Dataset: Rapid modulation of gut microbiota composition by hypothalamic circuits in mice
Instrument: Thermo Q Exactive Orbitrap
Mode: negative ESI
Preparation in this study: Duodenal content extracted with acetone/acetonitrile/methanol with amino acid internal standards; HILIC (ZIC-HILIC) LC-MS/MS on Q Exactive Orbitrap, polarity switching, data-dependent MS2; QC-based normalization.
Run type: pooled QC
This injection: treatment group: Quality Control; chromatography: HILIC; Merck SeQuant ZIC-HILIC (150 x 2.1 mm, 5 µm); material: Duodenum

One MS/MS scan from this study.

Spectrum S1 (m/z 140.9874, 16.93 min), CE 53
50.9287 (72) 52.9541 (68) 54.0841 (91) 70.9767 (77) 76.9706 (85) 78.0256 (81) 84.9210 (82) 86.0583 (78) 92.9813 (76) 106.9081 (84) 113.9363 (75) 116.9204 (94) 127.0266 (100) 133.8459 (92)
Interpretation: Reads as inorganic or metal-containing ion.
